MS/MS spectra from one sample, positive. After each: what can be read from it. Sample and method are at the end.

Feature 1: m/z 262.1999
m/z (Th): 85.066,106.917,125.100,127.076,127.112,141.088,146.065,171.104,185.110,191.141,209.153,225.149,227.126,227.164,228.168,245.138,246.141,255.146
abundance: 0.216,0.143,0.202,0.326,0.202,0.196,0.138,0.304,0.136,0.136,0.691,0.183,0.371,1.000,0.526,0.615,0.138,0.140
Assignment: Mass differences fit H2O + NH3 to 227.164. It comes off at 176 s.

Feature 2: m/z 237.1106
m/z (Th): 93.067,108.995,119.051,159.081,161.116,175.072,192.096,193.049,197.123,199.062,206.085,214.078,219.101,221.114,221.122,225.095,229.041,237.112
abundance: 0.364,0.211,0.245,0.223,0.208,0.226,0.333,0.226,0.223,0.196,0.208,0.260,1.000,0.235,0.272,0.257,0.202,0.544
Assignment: Mass differences fit H2O to 219.101. Tentative composition C13H17O4+. This spectrum alone may not be enough to confirm it. Much of the strong signal is not assigned to this ion. It comes off at 179 s.

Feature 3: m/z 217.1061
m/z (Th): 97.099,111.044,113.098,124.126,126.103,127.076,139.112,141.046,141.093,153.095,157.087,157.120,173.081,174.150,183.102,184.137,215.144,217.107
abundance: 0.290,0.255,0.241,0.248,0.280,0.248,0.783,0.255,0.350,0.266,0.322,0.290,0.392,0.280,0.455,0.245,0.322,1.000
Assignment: Low-mass fragments fit 139.112 C9H15O+, 127.076 C7H11O2+. It comes off at 184 s.

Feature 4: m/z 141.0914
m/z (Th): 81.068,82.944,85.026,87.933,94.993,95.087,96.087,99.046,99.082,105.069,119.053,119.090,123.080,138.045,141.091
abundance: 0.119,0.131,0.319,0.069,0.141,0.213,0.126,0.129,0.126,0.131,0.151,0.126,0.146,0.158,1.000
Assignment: Mass differences fit H2O to 123.080, C2H2O to 99.082, CH2O2 to 95.087. C8H13O2+; most likely C8H12O2 as [M+H]+. No structure assigned. It comes off at 184 s.

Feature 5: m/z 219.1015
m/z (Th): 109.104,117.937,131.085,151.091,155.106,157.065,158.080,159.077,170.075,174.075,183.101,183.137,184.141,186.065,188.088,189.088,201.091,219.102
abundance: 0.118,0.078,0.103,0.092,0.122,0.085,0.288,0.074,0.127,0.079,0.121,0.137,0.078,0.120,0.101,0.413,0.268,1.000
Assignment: Mass differences fit H2O to 201.091. Tentative composition C13H15O3+. It comes off at 179 s.

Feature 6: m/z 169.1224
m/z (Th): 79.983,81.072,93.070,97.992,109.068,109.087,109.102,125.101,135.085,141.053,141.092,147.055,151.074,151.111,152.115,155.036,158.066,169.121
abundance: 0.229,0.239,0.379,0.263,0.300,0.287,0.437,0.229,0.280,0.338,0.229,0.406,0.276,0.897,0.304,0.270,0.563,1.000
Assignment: Mass differences fit H2O to 151.111, C2H4O2 to 109.102. Fragment formulas: 151.111 C10H15O+, 109.102 C8H13+, 93.070 C7H9+. The ion is C10H17O2+. Much of the strong signal is not assigned to this ion. It comes off at 178 s.

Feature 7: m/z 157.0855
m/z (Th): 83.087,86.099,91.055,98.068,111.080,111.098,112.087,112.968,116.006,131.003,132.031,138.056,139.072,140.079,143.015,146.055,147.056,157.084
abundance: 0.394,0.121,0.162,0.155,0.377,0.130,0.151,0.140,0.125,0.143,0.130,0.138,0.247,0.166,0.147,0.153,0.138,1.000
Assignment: Mass differences fit CH2O2 to 111.080. Low-mass fragments fit 91.055 C7H7+, 83.087 C6H11+. Often a marker: 91.055 (benzyl or tropylium); isomers are possible. It comes off at 175 s.

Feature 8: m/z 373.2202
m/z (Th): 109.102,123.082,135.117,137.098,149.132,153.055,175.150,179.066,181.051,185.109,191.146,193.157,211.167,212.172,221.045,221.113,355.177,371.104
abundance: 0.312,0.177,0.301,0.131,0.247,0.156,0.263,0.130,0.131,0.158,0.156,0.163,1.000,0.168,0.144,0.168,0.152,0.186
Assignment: Mass differences fit C6H10O5 to 211.167, C6H12O6 to 193.157. Tentative composition C19H33O7+. This scan alone may not settle the call. Much of the strong signal is not assigned to this ion. It comes off at 184 s.

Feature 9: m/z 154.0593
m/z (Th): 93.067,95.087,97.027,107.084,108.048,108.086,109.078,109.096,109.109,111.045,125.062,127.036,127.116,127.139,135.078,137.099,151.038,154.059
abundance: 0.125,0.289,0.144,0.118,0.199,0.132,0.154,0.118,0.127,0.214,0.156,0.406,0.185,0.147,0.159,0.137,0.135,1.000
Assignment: No confident match or formula. It comes off at 182 s.

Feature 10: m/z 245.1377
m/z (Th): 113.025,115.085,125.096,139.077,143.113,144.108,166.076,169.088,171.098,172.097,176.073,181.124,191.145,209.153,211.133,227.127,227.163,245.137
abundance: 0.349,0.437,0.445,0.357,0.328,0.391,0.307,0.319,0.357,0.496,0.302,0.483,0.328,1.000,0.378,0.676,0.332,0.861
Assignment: Mass differences fit H2O to 227.127. It comes off at 175 s.

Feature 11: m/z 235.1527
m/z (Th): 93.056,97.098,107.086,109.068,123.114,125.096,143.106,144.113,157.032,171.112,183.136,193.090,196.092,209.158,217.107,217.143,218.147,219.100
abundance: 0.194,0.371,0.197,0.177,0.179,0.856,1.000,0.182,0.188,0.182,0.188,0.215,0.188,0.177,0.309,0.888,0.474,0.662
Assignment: Low-mass fragments fit 107.086 C8H11+. Tentative formulas, best first: C11H23O5+, score 0.70. The first would be C11H22O5 as [M+H]+. It comes off at 177 s.

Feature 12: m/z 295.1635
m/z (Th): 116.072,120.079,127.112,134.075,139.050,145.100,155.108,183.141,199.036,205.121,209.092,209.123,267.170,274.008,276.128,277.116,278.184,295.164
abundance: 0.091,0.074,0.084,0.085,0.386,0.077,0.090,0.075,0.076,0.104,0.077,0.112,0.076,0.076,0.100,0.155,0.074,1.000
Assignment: Mass differences fit CO to 267.170. Low-mass fragments fit 139.050 C6H7N2O2+. It comes off at 177 s.

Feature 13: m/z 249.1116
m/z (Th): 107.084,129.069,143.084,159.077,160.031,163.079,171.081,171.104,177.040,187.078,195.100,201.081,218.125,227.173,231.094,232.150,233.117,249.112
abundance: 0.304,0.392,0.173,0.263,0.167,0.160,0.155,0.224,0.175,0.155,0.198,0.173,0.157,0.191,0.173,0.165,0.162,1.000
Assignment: Tentative composition C14H17O4+. Much of the strong signal is not assigned to this ion. It comes off at 179 s.

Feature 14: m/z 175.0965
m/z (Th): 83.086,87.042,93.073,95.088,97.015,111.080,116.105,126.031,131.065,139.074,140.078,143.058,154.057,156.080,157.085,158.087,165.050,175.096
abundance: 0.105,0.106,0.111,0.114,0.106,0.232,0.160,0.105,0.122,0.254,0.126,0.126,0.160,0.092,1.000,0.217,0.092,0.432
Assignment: Mass differences fit H2O to 157.085, CH2O2 + H2O to 111.080. Main product ions: 157.085 C8H13O3+, 111.080 C7H11O+. C8H15O4+; most likely C8H14O4 as [M+H]+. No structure assigned. It comes off at 174 s.

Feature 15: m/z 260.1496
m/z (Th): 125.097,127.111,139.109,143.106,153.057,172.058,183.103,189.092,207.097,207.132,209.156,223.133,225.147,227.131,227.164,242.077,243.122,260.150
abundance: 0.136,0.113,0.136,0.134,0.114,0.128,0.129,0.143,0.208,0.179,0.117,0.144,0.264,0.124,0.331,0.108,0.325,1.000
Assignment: Mass differences fit NH3 to 243.122. Tentative composition C12H22NO5+. It comes off at 186 s.

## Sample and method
Species: Homo sapiens
MS platform: maXis
Material: skin of right hand
Data set: Amazon urbanization skin and environmental samples
